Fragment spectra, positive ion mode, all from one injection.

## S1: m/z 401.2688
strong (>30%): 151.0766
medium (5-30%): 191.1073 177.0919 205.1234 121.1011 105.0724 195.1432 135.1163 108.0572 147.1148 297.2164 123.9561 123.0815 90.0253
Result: Ion formula probably C25H37O4+. RT 4.3 min.

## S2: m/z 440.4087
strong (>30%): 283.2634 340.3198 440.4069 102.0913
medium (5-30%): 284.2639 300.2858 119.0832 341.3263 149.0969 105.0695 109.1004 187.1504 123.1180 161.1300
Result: C27H54NO3+; most likely C27H53NO3 as [M+H]+. No structure assigned. Class: Fatty Acyls. RT 4.3 min.
Peak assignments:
102.0913: C5H12NO+
105.0695: C8H9+
109.1004: C8H13+
149.0969: C10H13O+
283.2634: C18H35O2+
340.3198: C21H42NO2+
440.4069: precursor
Chance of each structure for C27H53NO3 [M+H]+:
CCCCCCCCCCCCCCCC(=O)OCCN1C(C)(C)CC(O)CC1(C)C (in silico) (21%)
other (79%)

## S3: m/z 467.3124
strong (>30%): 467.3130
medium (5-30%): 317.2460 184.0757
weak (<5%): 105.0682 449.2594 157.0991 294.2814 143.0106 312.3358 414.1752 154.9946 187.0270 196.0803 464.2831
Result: Ion formula probably C28H44NaO4+. Another ion of the same compound would help confirm this. RT 4.4 min.

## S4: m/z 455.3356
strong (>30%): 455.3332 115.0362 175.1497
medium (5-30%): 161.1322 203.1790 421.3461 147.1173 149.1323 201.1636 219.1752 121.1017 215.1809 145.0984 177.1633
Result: C24H48NaO6+; most likely C24H48O6 as [M+Na]+. No structure assigned. This scan alone may not settle the call. RT 4.4 min.
Peak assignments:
115.0362: C3H8NaO3+
121.1017: C9H13+
147.1173: C11H15+
149.1323: C11H17+
161.1322: C12H17+
177.1633: C13H21+
201.1636: C15H21+
203.1790: C15H23+
215.1809: C16H23+
219.1752: C15H23O+
455.3332: precursor

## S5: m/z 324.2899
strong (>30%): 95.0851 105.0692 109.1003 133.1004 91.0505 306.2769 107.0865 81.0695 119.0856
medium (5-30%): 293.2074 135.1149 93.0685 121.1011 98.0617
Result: C20H38NO2+; most likely C20H37NO2 as [M+H]+. No structure assigned. RT 4.5 min.
Peak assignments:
81.0695: C6H9+
95.0851: C7H11+
105.0692: C8H9+
107.0865: C8H11+
109.1003: C8H13+
119.0856: C9H11+
121.1011: C9H13+
133.1004: C10H13+
306.2769: C20H36NO+ (loss of H2O)

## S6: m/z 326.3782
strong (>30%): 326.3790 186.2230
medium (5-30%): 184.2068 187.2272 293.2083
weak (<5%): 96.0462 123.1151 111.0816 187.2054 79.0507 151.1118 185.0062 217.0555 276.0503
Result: Ion formula C22H48N+; adduct and structure open. RT 4.5 min.

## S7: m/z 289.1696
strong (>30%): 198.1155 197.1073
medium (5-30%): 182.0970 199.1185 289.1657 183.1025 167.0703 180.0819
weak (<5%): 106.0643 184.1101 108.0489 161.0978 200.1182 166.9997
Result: [M+H]+ of C20H20N2; best candidate, uncertain: DTPD, Cc1ccccc1Nc1ccc(Nc2ccccc2C)cc1. RT 4.6 min.
Peak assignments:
106.0643: C7H8N+
180.0819: C13H10N+
182.0970: C13H12N+
197.1073: C13H13N2+ (loss of C7H8)
198.1155: C13H14N2+•
Chance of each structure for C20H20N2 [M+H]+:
DTPD, Cc1ccccc1Nc1ccc(Nc2ccccc2C)cc1 (66%)
1-N,4-N-bis(4-methylphenyl)benzene-1,4-diamine, Cc1ccc(Nc2ccc(Nc3ccc(C)cc3)cc2)cc1 (8%)
1-N,4-N-bis(3-methylphenyl)benzene-1,4-diamine, Cc1cccc(Nc2ccc(Nc3cccc(C)c3)cc2)c1 (3%)
other (23%)

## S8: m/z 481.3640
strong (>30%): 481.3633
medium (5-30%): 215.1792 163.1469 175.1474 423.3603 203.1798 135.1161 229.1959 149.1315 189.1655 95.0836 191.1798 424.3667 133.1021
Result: C30H50NaO3+; most likely C30H50O3 as [M+Na]+. No structure assigned. This scan alone may not settle the call. RT 4.7 min.
Peak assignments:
133.1021: C10H13+
135.1161: C10H15+
149.1315: C11H17+
163.1469: C12H19+
175.1474: C13H19+
191.1798: C14H23+
203.1798: C15H23+
215.1792: C16H23+
229.1959: C17H25+
481.3633: precursor

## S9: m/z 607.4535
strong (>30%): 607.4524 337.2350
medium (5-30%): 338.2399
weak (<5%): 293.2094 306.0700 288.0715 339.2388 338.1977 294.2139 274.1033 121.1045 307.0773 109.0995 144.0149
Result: Ion formula probably C34H64NaO7+. RT 4.7 min.

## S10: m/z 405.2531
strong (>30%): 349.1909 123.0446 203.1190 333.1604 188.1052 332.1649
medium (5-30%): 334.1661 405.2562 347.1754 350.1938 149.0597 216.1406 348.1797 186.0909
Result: Ion formula probably C26H33N2O2+. This scan alone may not settle the call. RT 4.7 min.
Peak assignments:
123.0446: C7H7O2+
149.0597: C9H9O2+
186.0909: C12H12NO+
203.1190: C12H15N2O+
332.1649: C22H22NO2+ (loss of C4H11N)
333.1604: C21H21N2O2+ (loss of C5H12)
334.1661: C21H22N2O2+•
347.1754: C22H23N2O2+ (loss of C4H10)
349.1909: C22H25N2O2+ (loss of C4H8)
405.2562: precursor

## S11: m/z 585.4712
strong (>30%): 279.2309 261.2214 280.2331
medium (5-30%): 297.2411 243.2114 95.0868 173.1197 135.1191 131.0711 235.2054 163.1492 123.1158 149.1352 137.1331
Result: Ion formula probably C34H65O7+. RT 4.7 min.
Peak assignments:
123.1158: C9H15+
131.0711: C6H11O3+
137.1331: C10H17+
163.1492: C12H19+
235.2054: C16H27O+
243.2114: C18H27+
261.2214: C18H29O+
279.2309: C18H31O2+
297.2411: C18H33O3+

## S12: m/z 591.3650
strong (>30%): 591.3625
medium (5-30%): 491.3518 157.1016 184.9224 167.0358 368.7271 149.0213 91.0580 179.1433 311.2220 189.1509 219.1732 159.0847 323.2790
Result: Ion formula probably C35H52NaO6+. Another ion of the same compound would help confirm this. RT 4.8 min.

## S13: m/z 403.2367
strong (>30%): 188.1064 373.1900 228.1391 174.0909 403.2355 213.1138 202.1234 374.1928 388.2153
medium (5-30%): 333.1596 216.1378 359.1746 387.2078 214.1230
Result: Tentative formulas, best first: C26H31N2O2+, score 0.66; C18H35N4O4S+, score 0.31. The first would be C26H30N2O2 as [M+H]+. Assuming C26H31N2O2+: main product ions: 387.2078 C25H27N2O2+, 373.1900 C24H25N2O2+, 359.1746 C23H23N2O2+, 333.1596 C21H21N2O2+, 228.1391 C15H18NO+, 216.1378 C14H18NO+, 214.1230 C14H16NO+, 202.1234 C13H16NO+, 188.1064 C12H14NO+, 174.0909 C11H12NO+. RT 5.0 min.

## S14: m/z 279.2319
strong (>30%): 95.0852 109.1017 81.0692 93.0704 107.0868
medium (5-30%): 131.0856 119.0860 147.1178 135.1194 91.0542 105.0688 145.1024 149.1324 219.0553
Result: Likely the lipid FA 18:3 (C18H30O2, [M+H]+). RT 5.1 min.
Peak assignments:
81.0692: C6H9+
91.0542: C7H7+
93.0704: C7H9+
95.0852: C7H11+
105.0688: C8H9+
109.1017: C8H13+
119.0860: C9H11+
131.0856: C10H11+
147.1178: C11H15+
149.1324: C11H17+

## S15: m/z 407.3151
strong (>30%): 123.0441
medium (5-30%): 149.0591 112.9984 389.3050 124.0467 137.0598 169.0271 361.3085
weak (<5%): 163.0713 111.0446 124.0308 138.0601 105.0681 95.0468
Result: C25H43O4+; most likely C25H42O4 as [M+H]+. No structure assigned. RT 5.1 min.
Peak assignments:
123.0441: C7H7O2+
137.0598: C8H9O2+
149.0591: C9H9O2+
361.3085: C24H41O2+ (loss of CH2O2)
389.3050: C25H41O3+ (loss of H2O)

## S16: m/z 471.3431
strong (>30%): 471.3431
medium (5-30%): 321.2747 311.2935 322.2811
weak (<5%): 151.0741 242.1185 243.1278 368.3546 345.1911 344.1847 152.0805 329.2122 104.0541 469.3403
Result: Ion formula probably C30H47O4+. This spectrum alone may not be enough to confirm it. RT 5.2 min.

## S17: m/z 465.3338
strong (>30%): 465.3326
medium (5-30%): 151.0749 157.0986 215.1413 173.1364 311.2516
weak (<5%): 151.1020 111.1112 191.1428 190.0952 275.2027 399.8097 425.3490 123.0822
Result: Ion formula C29H46NaO3+; adduct and structure open. Another ion of the same compound would help confirm this. RT 5.2 min.

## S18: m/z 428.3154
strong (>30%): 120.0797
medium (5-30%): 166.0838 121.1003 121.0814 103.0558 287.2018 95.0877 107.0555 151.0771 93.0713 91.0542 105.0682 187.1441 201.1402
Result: Tentatively the lipid FA 18:2 amide of phenylalanine (C27H41NO3, [M+H]+). RT 5.6 min.
Peak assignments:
91.0542: C7H7+
120.0797: C8H10N+
121.1003: C9H13+
287.2018: C19H27O2+

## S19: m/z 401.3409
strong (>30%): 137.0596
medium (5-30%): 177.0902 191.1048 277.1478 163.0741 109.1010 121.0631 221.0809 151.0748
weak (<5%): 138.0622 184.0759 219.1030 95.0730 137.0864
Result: C27H45O2+; most likely C27H44O2 as [M+H]+. No structure assigned. This scan alone may not settle the call. RT 6.0 min.
Peak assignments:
109.1010: C8H13+
137.0596: C8H9O2+
151.0748: C9H11O2+
163.0741: C10H11O2+
177.0902: C11H13O2+
Chance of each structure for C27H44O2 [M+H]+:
2,8-dimethyl-2-(4,8,12-trimethyltridecyl)chromen-6-ol, Cc1cc(O)cc2c1OC(C)(CCCC(C)CCCC(C)CCCC(C)C)C=C2 (16%)
CC(=CCCC(C)CCCC1(C)CCc2cc(O)cc(C)c2O1)CCCC(C)C (9%)
CC(C)=CCCC(C)CCCC(C)CCCC1(C)CCc2cc(O)cc(C)c2O1 (8%)
CC(=CCCC1(C)CCc2cc(O)cc(C)c2O1)CCCC(C)CCCC(C)C (6%)
other (61%)

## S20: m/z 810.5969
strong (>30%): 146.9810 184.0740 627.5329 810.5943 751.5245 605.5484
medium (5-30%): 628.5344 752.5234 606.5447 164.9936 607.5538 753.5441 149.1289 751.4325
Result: Ion formula probably C46H85NO8P+. Class: Glycerophospholipids. This scan alone may not settle the call. RT 6.1 min.
Peak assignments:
164.9936: C4H6O5P+
184.0740: C5H15NO4P+
605.5484: C39H73O4+
606.5447: C38H72NO4+
627.5329: C41H71O4+
751.5245: C43H76O8P+ (loss of C3H9N)
752.5234: C42H75NO8P+ (loss of C4H10)
753.5441: C43H78O8P+ (loss of C3H7N)
810.5943: precursor

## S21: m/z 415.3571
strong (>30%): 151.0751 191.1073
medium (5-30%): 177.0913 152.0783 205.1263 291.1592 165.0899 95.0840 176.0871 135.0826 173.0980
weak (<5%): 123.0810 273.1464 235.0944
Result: Tentative formulas, best first: C28H47O2+, score 0.75. Assuming C28H47O2+: assigned ions: 191.1073 C12H15O2+, 177.0913 C11H13O2+, 165.0899 C10H13O2+, 151.0751 C9H11O2+, 123.0810 C8H11O+. RT 6.3 min.

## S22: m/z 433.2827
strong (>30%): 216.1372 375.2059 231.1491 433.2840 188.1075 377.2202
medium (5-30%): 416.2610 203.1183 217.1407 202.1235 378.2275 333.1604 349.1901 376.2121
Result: [M+H]+ of C28H36N2O2, probably CCOc1ccc2c(c1)C(C)=CC(C)(C)N2c1cc(OCC)cc2c1NC(C)(C)C=C2C. RT 6.4 min.
Peak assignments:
188.1075: C12H14NO+
202.1235: C13H16NO+
203.1183: C12H15N2O+
216.1372: C14H18NO+
231.1491: C14H19N2O+
333.1604: C21H21N2O2+
349.1901: C22H25N2O2+ (loss of C6H12)
375.2059: C24H27N2O2+ (loss of C4H10)
377.2202: C24H29N2O2+ (loss of C4H8)
378.2275: C24H30N2O2+•
416.2610: C28H34NO2+ (loss of NH3)
433.2840: precursor
Chance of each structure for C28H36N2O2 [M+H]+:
CCOc1ccc2c(c1)C(C)=CC(C)(C)N2c1cc(OCC)cc2c1NC(C)(C)C=C2C (72%)
other (28%)

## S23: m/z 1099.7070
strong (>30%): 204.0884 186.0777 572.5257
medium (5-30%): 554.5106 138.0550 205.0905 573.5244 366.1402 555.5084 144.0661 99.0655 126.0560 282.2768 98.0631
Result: Ion formula probably C54H103N2O20+. RT 6.4 min.
Peak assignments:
126.0560: C6H8NO2+
138.0550: C7H8NO2+
144.0661: C6H10NO3+
186.0777: C11H10N2O+•
204.0884: C11H12N2O2+•
366.1402: C14H24NO10+

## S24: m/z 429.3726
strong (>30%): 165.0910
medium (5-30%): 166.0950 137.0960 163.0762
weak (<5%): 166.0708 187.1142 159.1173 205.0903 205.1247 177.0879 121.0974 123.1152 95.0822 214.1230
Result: Ion formula C29H49O2+; adduct and structure open. This scan alone may not settle the call. RT 6.6 min.
Peak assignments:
137.0960: C9H13O+
159.1173: C12H15+
163.0762: C10H11O2+
165.0910: C10H13O2+

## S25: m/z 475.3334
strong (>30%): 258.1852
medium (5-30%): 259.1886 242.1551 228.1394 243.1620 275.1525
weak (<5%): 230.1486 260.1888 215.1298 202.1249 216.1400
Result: Ion formula probably C31H43N2O2+. This scan alone may not settle the call. RT 6.7 min.
Peak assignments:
228.1394: C15H18NO+
242.1551: C16H20NO+
258.1852: C17H24NO+
275.1525: C19H19N2+

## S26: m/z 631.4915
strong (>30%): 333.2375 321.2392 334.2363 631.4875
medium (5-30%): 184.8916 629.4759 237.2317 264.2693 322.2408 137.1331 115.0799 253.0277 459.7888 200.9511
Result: C37H68NaO6+; most likely C37H68O6 as [M+Na]+. No structure assigned. RT 7.0 min.
Peak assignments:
137.1331: C10H17+
321.2392: C18H34NaO3+
333.2375: C19H34NaO3+
631.4875: precursor
Chance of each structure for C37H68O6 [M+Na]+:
CCCCCCC(O)CC=CCCCCCCCC(=O)OCOC(=O)CCCCCCCC=CCC(O)CCCCCC (35%)
CCCCCC=CCC(O)CCCCCCCCC(=O)OCOC(=O)CCCCCCCCC(O)CC=CCCCCC (6%)
other (59%)

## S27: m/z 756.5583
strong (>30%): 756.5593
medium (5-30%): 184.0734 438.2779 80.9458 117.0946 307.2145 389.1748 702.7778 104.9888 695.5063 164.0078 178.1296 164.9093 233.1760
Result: Ion formula probably C42H79NO8P+. This scan alone may not settle the call. RT 7.0 min.

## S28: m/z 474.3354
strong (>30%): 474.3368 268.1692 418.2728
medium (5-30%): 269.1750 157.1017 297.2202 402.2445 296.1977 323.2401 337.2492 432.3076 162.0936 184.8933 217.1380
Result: Neutral losses: C4H8 to 418.2728. Low-mass fragments fit 157.1017 C12H13+. RT 7.1 min.

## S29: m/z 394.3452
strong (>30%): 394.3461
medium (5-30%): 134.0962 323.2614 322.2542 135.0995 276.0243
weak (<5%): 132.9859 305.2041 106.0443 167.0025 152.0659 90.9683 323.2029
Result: C28H44N+; most likely C28H43N as [M+H]+. No structure assigned. Class: Benzene and substituted derivatives. This scan alone may not settle the call. RT 7.4 min.
Peak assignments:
134.0962: C9H12N+
322.2542: C23H32N+ (loss of C5H12)
323.2614: C23H33N+•
394.3461: precursor
Chance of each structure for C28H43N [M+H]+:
DODPA, CC(C)(C)CC(C)(C)c1ccc(Nc2ccc(C(C)(C)CC(C)(C)C)cc2)cc1 (30%)
CCCCCC(C)(C)c1ccc(Nc2ccc(C(C)(C)CCCCC)cc2)cc1 (11%)
CCC(C)(C)C(C)(C)c1ccc(Nc2ccc(C(C)(C)C(C)(C)CC)cc2)cc1 (4%)
other (55%)

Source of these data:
Sample origin: Mus musculus
MS platform: impact
Study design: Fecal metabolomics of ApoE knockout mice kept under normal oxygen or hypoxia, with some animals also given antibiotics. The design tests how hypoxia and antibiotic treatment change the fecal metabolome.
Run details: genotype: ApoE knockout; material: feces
Project: ApoE-Knockout Mice Hypoxia Antibiotics
Repository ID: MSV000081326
